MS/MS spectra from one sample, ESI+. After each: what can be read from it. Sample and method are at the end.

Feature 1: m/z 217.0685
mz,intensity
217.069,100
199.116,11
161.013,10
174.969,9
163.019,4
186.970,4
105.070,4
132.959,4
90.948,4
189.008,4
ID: By mass alone: 105.070 C8H9+. tR 41 s.

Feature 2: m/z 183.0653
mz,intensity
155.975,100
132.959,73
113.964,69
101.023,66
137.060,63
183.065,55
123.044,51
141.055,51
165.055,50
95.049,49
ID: The ion is C9H11O4+. tR 41 s.
Peak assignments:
- 183.065 C9H11O4+ precursor
- 165.055 C9H9O3+ (loss of H2O)
- 141.055 C7H9O3+ (loss of C2H2O)
- 137.060 C8H9O2+ (loss of CH2O2)
- 123.044 C7H7O2+ (loss of C2H4O2)
- 101.023 C4H5O3+ (loss of C5H6O)
- 95.049 C6H7O+ (loss of C3H4O3)

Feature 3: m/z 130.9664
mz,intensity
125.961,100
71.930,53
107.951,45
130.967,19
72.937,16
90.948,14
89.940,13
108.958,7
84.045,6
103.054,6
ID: Reads as inorganic or metal-containing ion. tR 34 s.

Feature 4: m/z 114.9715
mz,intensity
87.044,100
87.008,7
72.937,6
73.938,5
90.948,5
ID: Reads as inorganic or metal-containing ion. tR 39 s.

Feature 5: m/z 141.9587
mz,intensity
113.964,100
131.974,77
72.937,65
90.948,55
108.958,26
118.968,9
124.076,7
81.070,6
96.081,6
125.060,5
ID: Reads as inorganic or metal-containing ion. tR 43 s.

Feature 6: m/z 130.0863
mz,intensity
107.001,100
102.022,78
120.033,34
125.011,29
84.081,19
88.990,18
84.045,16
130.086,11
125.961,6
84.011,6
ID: Likely formula C6H11NO2 ([M+H]+, ion C6H12NO2+). Much of the strong signal is not assigned to this ion. tR 47 s.

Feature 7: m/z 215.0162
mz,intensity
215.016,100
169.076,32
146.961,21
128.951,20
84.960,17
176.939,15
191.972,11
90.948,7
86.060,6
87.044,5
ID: Reads as inorganic or metal-containing ion. This scan alone may not settle the call. tR 39 s.

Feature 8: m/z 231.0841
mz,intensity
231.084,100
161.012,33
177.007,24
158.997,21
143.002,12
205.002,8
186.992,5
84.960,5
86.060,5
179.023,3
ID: Reads as inorganic or metal-containing ion. This scan alone may not settle the call. tR 43 s.

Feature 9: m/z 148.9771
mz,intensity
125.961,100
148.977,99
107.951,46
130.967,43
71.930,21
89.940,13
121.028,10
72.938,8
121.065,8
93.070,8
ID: Probably not a sample metabolite as such: iron adduct ion, FeC2H7NO3+. tR 47 s.

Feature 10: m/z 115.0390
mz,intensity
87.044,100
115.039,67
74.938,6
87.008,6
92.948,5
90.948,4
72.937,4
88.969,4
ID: The ion is C5H7O3+. This scan alone may not settle the call. tR 43 s.
Peak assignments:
- 115.039 C5H7O3+ precursor
- 87.044 C4H7O2+ (loss of CO)
- 87.008 C3H3O3+ (loss of C2H4)

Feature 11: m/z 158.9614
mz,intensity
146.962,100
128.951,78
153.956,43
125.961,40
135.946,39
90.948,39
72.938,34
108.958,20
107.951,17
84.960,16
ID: Reads as inorganic or metal-containing ion. tR 35 s.

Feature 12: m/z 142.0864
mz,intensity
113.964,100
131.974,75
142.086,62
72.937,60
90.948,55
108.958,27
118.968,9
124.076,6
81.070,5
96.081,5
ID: Best ion formula, uncertain: C7H12NO2+. Much of the strong signal is not assigned to this ion. tR 39 s.

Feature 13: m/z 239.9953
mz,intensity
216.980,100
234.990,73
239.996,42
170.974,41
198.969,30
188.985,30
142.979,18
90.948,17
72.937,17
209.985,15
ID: Reads as inorganic or metal-containing ion. tR 33 s.

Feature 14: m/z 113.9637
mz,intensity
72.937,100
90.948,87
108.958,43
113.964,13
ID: Probably not a sample metabolite as such: iron adduct ion, FeC2H4NO+. tR 42 s.

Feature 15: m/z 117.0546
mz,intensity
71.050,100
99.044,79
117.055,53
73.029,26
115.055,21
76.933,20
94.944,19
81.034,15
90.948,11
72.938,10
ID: Likely formula C5H8O3 ([M+H]+, ion C5H9O3+). tR 37 s.
Peak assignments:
- 117.055 C5H9O3+ precursor
- 99.044 C5H7O2+ (loss of H2O)
- 81.034 C5H5O+ (loss of 2 H2O)
- 73.029 C3H5O2+ (loss of C2H4O)
- 71.050 C4H7O+ (loss of CH2O2)

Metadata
Organism or sample type: Solanum lycopersicum
Acquired on: Q Exactive
Study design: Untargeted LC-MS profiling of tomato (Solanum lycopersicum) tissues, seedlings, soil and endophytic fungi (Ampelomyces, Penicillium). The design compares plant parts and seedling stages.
Extract: methanol-water (1:1)
Method: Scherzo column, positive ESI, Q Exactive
Material: Seed
Dataset: Tomato Endophyte Positive Mode
Repository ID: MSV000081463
